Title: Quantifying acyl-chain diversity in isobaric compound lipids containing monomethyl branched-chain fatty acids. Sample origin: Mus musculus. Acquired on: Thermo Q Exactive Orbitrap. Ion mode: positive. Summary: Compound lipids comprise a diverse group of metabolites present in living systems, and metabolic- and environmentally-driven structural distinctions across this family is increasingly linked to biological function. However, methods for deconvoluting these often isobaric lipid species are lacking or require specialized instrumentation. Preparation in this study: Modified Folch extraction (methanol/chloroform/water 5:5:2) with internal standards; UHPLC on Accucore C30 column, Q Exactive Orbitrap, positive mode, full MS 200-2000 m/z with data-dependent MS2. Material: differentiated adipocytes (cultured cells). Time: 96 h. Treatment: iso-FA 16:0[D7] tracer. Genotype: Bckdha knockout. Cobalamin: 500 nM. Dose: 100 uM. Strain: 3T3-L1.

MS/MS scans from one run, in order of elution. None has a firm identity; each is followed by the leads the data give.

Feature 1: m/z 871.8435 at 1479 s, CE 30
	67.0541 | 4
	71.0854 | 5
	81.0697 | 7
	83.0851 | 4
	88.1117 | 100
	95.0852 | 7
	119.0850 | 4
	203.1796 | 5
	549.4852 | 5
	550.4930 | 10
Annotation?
Low-mass fragments fit 95.0852 C7H11+, 88.1117 C5H14N+, 81.0697 C6H9+, 71.0854 C5H11+. The spectrum may be mixed.

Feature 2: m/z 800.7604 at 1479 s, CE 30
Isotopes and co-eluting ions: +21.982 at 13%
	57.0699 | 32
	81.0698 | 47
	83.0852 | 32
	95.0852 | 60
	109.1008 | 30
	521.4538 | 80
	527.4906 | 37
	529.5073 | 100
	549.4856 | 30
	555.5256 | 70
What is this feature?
Low-mass fragments fit 109.1008 C8H13+, 95.0852 C7H11+, 83.0852 C6H11+, 81.0698 C6H9+, 57.0699 C4H9+.

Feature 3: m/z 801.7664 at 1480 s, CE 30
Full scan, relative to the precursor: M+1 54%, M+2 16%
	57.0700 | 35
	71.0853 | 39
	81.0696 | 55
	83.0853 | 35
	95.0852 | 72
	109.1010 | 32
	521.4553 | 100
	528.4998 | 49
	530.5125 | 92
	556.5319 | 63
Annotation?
Low-mass fragments fit 109.1010 C8H13+, 95.0852 C7H11+, 83.0853 C6H11+, 81.0696 C6H9+, 71.0853 C5H11+, 57.0700 C4H9+.

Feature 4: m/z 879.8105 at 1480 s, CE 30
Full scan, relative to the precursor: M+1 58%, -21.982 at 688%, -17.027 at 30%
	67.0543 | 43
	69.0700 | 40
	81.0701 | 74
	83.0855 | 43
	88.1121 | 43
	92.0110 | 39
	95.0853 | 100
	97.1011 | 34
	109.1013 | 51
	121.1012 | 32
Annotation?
Low-mass fragments fit 121.1012 C9H13+, 109.1013 C8H13+, 97.1011 C7H13+, 95.0853 C7H11+, 88.1121 C5H14N+, 83.0855 C6H11+, 81.0701 C6H9+, 69.0700 C5H9+, 67.0543 C5H7+.

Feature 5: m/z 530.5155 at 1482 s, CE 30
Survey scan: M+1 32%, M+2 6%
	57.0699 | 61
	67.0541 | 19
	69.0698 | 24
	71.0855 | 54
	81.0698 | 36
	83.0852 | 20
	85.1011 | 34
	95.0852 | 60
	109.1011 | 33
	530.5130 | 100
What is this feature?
Low-mass fragments fit 109.1011 C8H13+, 95.0852 C7H11+, 85.1011 C6H13+, 83.0852 C6H11+, 81.0698 C6H9+, 71.0855 C5H11+, 69.0698 C5H9+, 67.0541 C5H7+, 57.0699 C4H9+. Candidate ion formulas, none certain: C32H68NO4+ (78% of fragment height).

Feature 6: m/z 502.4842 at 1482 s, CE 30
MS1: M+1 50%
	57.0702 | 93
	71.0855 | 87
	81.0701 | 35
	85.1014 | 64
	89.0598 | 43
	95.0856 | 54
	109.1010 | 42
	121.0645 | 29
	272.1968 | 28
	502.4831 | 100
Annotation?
Low-mass fragments fit 121.0645 C8H9O+, 109.1010 C8H13+, 95.0856 C7H11+, 89.0598 C4H9O2+, 85.1014 C6H13+, 81.0701 C6H9+, 71.0855 C5H11+, 57.0702 C4H9+. Possible markers: 89.0598 (polyethylene glycol unit). Candidate ion formulas, none certain: C30H64NO4+ (71% of fragment height).

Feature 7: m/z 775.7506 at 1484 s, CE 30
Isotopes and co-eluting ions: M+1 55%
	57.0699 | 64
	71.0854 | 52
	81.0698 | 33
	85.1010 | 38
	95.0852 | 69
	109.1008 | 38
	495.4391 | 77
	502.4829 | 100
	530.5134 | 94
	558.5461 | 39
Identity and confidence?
Low-mass fragments fit 109.1008 C8H13+, 95.0852 C7H11+, 85.1010 C6H13+, 81.0698 C6H9+, 71.0854 C5H11+, 57.0699 C4H9+.

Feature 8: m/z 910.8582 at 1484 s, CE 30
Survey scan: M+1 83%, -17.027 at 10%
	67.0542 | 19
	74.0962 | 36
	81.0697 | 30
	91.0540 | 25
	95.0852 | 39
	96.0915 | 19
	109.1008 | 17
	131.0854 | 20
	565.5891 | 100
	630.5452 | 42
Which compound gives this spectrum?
Low-mass fragments fit 131.0854 C10H11+, 109.1008 C8H13+, 95.0852 C7H11+, 91.0540 C7H7+, 81.0697 C6H9+, 74.0962 C4H12N+, 67.0542 C5H7+. Possible markers: 91.0540 (benzyl or tropylium).

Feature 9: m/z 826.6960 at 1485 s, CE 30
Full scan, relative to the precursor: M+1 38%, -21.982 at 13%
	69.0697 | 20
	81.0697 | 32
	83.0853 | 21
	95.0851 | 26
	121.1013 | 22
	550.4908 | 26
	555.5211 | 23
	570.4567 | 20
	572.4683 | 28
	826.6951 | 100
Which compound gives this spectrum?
Ion formula probably C51H94NaO6+.

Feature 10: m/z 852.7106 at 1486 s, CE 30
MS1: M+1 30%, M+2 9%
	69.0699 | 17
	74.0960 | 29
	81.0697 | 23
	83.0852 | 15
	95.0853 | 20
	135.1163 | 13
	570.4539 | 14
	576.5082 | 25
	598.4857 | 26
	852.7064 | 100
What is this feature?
Ion formula probably C53H96NaO6+. What was isolated is the M+1 isotope of that ion. Estimated probability 0.76.

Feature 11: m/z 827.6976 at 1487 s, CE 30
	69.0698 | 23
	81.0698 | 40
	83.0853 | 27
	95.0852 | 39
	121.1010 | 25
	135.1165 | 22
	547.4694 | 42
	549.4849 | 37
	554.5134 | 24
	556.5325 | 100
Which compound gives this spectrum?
Low-mass fragments fit 135.1165 C10H15+, 121.1010 C9H13+, 95.0852 C7H11+, 83.0853 C6H11+, 81.0698 C6H9+, 69.0698 C5H9+. The spectrum may be mixed.

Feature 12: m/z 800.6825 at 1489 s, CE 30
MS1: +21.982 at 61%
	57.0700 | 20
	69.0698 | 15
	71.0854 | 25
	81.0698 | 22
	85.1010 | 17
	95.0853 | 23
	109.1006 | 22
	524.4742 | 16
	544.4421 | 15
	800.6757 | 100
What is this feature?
Ion formula probably C49H92NaO6+.

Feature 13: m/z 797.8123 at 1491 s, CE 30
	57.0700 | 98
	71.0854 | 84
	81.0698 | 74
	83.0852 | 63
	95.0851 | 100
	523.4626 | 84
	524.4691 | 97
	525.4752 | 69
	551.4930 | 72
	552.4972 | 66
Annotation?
Low-mass fragments fit 95.0851 C7H11+, 83.0852 C6H11+, 81.0698 C6H9+, 71.0854 C5H11+, 57.0700 C4H9+. The spectrum may be mixed.

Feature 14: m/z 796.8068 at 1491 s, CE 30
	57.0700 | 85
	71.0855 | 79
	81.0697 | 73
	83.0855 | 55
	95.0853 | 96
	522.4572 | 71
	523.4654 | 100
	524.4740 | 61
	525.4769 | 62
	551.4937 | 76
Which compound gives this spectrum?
Low-mass fragments fit 95.0853 C7H11+, 83.0855 C6H11+, 81.0697 C6H9+, 71.0855 C5H11+, 57.0700 C4H9+. The spectrum may be mixed.

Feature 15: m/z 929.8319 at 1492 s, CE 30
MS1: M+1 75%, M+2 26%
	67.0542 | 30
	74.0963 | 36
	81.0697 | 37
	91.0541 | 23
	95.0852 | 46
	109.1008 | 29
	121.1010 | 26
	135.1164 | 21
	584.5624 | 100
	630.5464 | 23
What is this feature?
Low-mass fragments fit 135.1164 C10H15+, 121.1010 C9H13+, 109.1008 C8H13+, 95.0852 C7H11+, 91.0541 C7H7+, 81.0697 C6H9+, 74.0963 C4H12N+, 67.0542 C5H7+. Possible markers: 91.0541 (benzyl or tropylium).

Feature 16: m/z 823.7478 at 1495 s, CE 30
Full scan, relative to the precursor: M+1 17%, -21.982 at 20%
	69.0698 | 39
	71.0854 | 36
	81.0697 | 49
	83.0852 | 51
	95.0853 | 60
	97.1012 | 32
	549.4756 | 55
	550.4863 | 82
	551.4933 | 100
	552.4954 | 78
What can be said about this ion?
Ion formula probably C50H99N2O6+. Another ion of the same compound would help confirm this. Estimated probability 0.86.
Peak formulas, by exact mass: 69.0698 C5H9+; 71.0854 C5H11+; 81.0697 C6H9+; 83.0852 C6H11+; 95.0853 C7H11+; 97.1012 C7H13+; 549.4756 C34H63NO4+•; 552.4954 C34H66NO4+

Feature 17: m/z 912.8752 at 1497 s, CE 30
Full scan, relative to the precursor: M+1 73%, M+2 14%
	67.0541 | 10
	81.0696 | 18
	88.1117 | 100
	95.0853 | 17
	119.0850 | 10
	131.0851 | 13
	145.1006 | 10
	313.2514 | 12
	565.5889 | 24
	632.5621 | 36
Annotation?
Low-mass fragments fit 145.1006 C11H13+, 131.0851 C10H11+, 119.0850 C9H11+, 95.0853 C7H11+, 88.1117 C5H14N+, 81.0696 C6H9+, 67.0541 C5H7+.

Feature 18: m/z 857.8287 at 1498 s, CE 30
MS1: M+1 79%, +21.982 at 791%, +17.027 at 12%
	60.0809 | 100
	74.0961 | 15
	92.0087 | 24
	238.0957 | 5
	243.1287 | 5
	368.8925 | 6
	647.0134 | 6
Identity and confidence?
Low-mass fragments fit 74.0961 C4H12N+, 60.0809 C3H10N+.

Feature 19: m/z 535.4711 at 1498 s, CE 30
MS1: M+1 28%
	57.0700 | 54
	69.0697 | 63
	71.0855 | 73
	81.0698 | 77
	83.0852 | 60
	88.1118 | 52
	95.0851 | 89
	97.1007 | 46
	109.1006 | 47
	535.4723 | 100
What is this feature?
C34H63O4+; most likely C34H64O5 as [M+H-H2O]+. No structure assigned. Class: Glycerolipids. Estimated probability 0.78.
Peak formulas, by exact mass: 57.0700 C4H9+; 69.0697 C5H9+; 71.0855 C5H11+; 81.0698 C6H9+; 83.0852 C6H11+; 95.0851 C7H11+; 97.1007 C7H13+; 109.1006 C8H13+; 535.4723 precursor

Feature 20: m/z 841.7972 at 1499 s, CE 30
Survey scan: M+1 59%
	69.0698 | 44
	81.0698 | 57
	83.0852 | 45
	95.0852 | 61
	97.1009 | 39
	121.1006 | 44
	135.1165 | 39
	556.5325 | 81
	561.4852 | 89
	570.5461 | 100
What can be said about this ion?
Ion formula probably C54H106NaO4+. Another ion of the same compound would help confirm this. Estimated probability 0.80.
Peak formulas, by exact mass: 69.0698 C5H9+; 81.0698 C6H9+; 83.0852 C6H11+; 95.0852 C7H11+; 97.1009 C7H13+; 121.1006 C9H13+; 135.1165 C10H15+; 561.4852 C34H66NaO4+

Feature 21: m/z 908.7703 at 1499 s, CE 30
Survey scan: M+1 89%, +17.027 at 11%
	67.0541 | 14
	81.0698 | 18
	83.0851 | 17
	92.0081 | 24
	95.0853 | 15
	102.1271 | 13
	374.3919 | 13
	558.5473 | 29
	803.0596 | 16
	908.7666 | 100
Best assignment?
Ion formula probably C58H102NO6+.

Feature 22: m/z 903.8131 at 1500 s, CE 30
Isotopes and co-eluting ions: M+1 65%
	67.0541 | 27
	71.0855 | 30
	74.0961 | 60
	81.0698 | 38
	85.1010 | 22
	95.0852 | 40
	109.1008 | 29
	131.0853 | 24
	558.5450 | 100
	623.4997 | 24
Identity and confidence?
Low-mass fragments fit 131.0853 C10H11+, 109.1008 C8H13+, 95.0852 C7H11+, 85.1010 C6H13+, 81.0698 C6H9+, 74.0961 C4H12N+, 71.0855 C5H11+, 67.0541 C5H7+.

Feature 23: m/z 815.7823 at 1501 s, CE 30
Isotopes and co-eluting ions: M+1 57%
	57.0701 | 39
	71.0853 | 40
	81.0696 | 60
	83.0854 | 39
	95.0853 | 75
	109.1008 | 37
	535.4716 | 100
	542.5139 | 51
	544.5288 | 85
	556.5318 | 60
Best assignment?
Low-mass fragments fit 109.1008 C8H13+, 95.0853 C7H11+, 83.0854 C6H11+, 81.0696 C6H9+, 71.0853 C5H11+, 57.0701 C4H9+.

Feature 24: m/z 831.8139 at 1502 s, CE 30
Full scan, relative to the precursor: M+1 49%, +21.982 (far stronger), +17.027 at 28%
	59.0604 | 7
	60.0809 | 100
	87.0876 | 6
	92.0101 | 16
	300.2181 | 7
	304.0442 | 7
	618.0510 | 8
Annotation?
Low-mass fragments fit 60.0809 C3H10N+, 59.0604 C2H7N2+.

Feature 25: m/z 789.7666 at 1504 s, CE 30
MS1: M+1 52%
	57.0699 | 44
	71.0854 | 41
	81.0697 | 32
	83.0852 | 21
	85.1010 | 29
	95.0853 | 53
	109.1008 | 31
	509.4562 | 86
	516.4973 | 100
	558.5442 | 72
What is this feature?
Low-mass fragments fit 109.1008 C8H13+, 95.0853 C7H11+, 85.1010 C6H13+, 83.0852 C6H11+, 81.0697 C6H9+, 71.0854 C5H11+, 57.0699 C4H9+.

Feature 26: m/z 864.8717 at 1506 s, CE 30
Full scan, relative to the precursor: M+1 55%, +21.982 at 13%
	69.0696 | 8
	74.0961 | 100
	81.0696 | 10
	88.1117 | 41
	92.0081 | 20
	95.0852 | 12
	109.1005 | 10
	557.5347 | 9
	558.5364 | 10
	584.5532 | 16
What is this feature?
Low-mass fragments fit 109.1005 C8H13+, 95.0852 C7H11+, 88.1117 C5H14N+, 81.0696 C6H9+, 74.0961 C4H12N+, 69.0696 C5H9+.

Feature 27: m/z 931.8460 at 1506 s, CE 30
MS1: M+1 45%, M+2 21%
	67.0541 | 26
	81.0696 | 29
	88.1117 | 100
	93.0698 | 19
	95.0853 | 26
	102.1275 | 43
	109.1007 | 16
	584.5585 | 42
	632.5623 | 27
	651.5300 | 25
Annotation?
Low-mass fragments fit 109.1007 C8H13+, 102.1275 C6H16N+, 95.0853 C7H11+, 93.0698 C7H9+, 88.1117 C5H14N+, 81.0696 C6H9+, 67.0541 C5H7+.

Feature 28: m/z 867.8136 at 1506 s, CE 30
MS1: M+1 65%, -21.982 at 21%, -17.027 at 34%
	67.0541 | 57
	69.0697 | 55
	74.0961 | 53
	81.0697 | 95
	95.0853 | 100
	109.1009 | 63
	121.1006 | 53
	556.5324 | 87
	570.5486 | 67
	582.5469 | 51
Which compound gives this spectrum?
Low-mass fragments fit 121.1006 C9H13+, 109.1009 C8H13+, 95.0853 C7H11+, 81.0697 C6H9+, 74.0961 C4H12N+, 69.0697 C5H9+, 67.0541 C5H7+.

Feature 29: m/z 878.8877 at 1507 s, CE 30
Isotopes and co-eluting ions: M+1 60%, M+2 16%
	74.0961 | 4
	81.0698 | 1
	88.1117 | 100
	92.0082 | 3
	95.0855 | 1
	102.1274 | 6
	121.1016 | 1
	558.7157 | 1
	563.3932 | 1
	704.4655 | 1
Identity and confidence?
Low-mass fragments fit 102.1274 C6H16N+, 88.1117 C5H14N+.

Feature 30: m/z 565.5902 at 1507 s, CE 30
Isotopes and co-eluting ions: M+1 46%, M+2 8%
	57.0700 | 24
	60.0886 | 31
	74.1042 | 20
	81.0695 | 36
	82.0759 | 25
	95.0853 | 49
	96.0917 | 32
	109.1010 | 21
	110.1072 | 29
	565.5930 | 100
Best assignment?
Low-mass fragments fit 109.1010 C8H13+, 95.0853 C7H11+, 81.0695 C6H9+, 57.0700 C4H9+.
